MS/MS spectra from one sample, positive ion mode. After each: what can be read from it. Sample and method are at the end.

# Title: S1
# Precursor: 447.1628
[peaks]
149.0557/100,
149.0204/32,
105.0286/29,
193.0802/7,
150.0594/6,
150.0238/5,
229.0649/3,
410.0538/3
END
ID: Ion formula probably C23H27O9+. This ion alone may not settle the call. Much of the strong signal is not assigned to this ion. Eluted at 325 s.

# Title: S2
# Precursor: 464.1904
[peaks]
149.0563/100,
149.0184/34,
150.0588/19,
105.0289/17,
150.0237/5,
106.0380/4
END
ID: The ion is C23H30NO9+. A better scan would help confirm this. Much of the strong signal is not assigned to this ion. Eluted at 326 s.

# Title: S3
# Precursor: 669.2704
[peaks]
353.0976/100,
669.2717/65 = precursor,
337.1025/56,
609.2496/32 = C28H42NaO13+ loss of C2H4O2,
354.0989/19,
549.2321/19 = C28H37O11+,
227.1386/17,
489.2053/15,
610.2545/12,
338.0998/11 = C16H18O8+•,
550.2331/10,
365.1282/8,
287.1606/8 = C16H24NaO3+,
490.2074/7,
169.0999/7 = C13H13+,
369.1676/6 = C20H26NaO5+,
667.2912/5,
295.1231/4,
339.1016/4,
553.1846/4,
105.0610/4,
429.1766/3,
147.0992/3,
197.0737/3,
146.0995/3
END
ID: Ion formula probably C30H46NaO15+. Eluted at 328 s.

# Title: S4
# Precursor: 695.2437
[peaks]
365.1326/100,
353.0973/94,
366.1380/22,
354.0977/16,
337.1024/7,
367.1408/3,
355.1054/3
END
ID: Formula candidates: C35H39N2O13+, score 0.08. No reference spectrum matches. Eluted at 330 s.

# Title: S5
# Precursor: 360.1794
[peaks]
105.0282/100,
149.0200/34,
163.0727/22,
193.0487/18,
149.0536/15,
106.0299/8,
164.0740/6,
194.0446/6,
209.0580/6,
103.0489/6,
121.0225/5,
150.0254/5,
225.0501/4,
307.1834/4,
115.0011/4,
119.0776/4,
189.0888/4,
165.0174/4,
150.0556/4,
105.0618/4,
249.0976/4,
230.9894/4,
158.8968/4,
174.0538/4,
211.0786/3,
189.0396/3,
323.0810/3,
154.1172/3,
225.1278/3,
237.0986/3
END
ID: Ion formula probably C20H26NO5+. Much of the strong signal is not assigned to this ion. Eluted at 331 s.

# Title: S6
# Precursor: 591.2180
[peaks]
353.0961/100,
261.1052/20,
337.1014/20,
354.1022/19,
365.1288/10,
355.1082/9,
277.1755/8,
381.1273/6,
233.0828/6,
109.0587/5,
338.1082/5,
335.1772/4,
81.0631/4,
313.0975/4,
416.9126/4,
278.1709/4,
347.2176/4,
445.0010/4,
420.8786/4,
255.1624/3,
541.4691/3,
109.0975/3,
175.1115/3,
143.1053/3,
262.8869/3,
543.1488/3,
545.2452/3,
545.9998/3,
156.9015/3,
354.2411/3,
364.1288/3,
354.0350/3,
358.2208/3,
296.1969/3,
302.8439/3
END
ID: Ion formula probably C31H36NaO10+. A better scan would help confirm this. Eluted at 332 s.

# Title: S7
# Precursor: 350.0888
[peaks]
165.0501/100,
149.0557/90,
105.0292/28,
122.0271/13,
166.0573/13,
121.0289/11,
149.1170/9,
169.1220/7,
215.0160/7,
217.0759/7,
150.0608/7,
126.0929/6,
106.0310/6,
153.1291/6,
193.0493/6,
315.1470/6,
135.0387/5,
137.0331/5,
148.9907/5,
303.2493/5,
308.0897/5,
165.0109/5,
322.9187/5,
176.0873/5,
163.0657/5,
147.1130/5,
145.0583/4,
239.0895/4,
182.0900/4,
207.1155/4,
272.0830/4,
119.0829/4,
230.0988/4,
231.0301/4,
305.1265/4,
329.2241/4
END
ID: By mass alone: 169.1220 C10H17O2+, 149.1170 C7H17O3+. No formula scored well. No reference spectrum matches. Eluted at 338 s.

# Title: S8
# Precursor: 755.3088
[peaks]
755.3086/100 = precursor,
695.2893/49,
635.2664/29,
696.2927/18,
575.2494/8 = C21H44NaO16+,
697.2983/6,
254.1591/6,
313.1829/5,
636.2742/5,
269.1341/5 = C12H22NaO5+,
253.1567/5,
458.0600/4,
389.1817/3,
337.1064/3 = C20H17O5+,
445.2249/3 = C18H37O12+,
195.1133/3,
194.0996/3,
181.0965/3,
365.1391/3,
637.2484/2 = C31H41O14+,
412.2340/2,
91.0517/2,
515.2245/2 = C26H36NaO9+,
553.1443/2,
653.3676/2,
273.2416/2 = C16H33O3+,
455.0894/2,
233.1308/2 = C18H17+,
685.1516/2,
589.1959/2,
381.2182/2,
511.2491/2 = C24H40NaO10+,
131.0802/2,
247.1289/2 = C13H20NaO3+,
567.3176/2 = C30H47O10+,
305.1730/2
END
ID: Ion formula probably C34H52NaO17+. Eluted at 342 s.

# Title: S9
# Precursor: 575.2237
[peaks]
337.1026/100 = C18H18NaO5+,
261.1064/52,
365.1345/30 = C20H22NaO5+,
338.1038/16,
366.1416/9,
262.1138/9,
339.1034/6 = C14H20NaO8+,
233.0770/5 = C11H14NaO4+,
213.1102/3
END
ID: C31H36NaO9+; most likely C31H36O9 as [M+Na]+. No structure assigned. Eluted at 344 s.

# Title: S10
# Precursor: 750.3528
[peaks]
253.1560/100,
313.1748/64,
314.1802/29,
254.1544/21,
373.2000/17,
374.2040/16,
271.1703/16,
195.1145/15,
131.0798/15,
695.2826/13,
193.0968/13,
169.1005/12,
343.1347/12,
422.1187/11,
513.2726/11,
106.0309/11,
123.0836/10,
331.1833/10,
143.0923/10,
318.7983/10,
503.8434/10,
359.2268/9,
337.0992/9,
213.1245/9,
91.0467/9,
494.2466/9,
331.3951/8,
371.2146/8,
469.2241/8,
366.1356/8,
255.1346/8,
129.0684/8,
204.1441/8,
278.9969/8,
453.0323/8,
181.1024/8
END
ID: Ion formula probably C34H56NO17+. This ion alone may not settle the call. Eluted at 345 s.

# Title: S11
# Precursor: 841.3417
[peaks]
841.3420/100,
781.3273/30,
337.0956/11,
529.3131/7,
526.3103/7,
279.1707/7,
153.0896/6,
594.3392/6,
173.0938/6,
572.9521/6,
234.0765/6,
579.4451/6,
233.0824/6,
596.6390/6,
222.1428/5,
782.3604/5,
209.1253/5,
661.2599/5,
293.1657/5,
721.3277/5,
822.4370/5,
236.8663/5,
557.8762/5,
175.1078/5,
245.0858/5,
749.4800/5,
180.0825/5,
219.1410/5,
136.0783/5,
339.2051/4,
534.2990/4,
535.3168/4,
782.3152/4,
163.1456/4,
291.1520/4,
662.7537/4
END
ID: Ion formula probably C38H58NaO19+. A better scan would help confirm this. Eluted at 350 s.

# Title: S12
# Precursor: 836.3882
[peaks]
339.1932/100 = C22H27O3+,
399.2104/41 = C31H27+,
279.1719/38,
297.1777/19,
519.2618/18 = C21H43O14+,
400.2304/17 = C20H34NO7+,
459.2451/16 = C22H37NO9+•,
639.2997/15 = C32H47O13+,
225.1197/15,
237.1599/14,
145.0938/14,
519.0807/14 = C16H23O19+,
699.3129/14,
455.2234/13 = C33H29NO+•,
781.3247/12,
340.1936/11,
322.1814/11,
338.1032/11,
339.2696/11,
355.2085/10,
229.1543/10,
369.2066/10 = C23H29O4+,
273.1455/10,
207.1141/10,
580.2954/10 = C26H46NO13+,
438.2373/10,
579.1121/10,
237.0381/10 = C11H9O6+,
365.1381/10 = C22H21O5+,
89.0595/9 = C4H9O2+,
661.2968/9,
490.2205/9,
497.1774/9,
557.6229/9,
398.2259/8,
494.9806/8
END
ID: Ion formula probably C38H62NO19+. This ion alone may not settle the call. Eluted at 352 s.

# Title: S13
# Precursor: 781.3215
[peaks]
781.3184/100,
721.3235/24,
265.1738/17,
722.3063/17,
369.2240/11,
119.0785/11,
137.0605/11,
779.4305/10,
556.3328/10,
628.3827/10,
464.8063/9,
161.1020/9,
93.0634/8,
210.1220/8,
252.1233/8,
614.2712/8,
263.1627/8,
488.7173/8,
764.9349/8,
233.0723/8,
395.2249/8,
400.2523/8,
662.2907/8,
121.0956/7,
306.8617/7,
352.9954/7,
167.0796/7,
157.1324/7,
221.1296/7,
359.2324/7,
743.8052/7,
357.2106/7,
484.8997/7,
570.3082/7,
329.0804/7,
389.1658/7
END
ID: Ion formula probably C36H54NaO17+. A better scan would help confirm this. Eluted at 352 s.

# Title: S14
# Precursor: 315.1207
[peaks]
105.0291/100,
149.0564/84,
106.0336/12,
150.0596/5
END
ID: The ion is C18H19O5+. A better scan would help confirm this. Much of the strong signal is not assigned to this ion. Eluted at 353 s.

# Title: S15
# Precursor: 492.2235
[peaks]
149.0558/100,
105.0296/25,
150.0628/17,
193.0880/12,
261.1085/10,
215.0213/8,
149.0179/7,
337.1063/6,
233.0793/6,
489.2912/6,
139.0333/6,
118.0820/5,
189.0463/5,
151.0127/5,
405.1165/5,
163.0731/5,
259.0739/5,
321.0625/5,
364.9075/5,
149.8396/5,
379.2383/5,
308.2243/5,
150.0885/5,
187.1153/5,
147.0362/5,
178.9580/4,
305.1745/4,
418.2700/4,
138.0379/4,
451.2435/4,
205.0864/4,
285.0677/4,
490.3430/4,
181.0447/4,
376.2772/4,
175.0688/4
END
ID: Ion formula probably C25H34NO9+. A better scan would help confirm this. Much of the strong signal is not assigned to this ion. Eluted at 355 s.

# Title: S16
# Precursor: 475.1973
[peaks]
149.0558/100 = C4H9N2O4+,
149.0166/20,
163.0701/18 = C5H11N2O4+,
355.1635/17 = C20H23N2O4+,
105.0302/15,
415.1844/15,
161.0343/14 = C8H5N2O2+,
150.0596/11,
106.0331/8,
435.1732/8,
257.0985/8,
195.0467/7,
193.0525/6,
357.1689/6,
473.2167/6,
403.2038/6,
150.0219/5,
226.1285/5,
290.2061/5,
200.1460/5,
262.1155/5,
472.2918/5,
135.0778/5,
361.1272/5 = C20H17N4O3+,
161.0957/5 = C11H13O+,
159.0638/5,
338.8557/5,
243.0116/4,
305.9815/4,
139.0730/4,
263.1045/4,
271.2125/4,
336.2812/4,
217.0957/4 = C12H13N2O2+,
431.2010/4,
215.1744/4
END
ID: Ion formula probably C26H27N4O5+. A better scan would help confirm this. Eluted at 356 s.

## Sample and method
Source: Homo sapiens
MS platform: maXis
Study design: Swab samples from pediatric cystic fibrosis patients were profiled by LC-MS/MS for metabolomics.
Sample: clinical group: pediatric cystic fibrosis; method: maXis LC-MS/MS
Dataset: Pediatric CF samples
Repository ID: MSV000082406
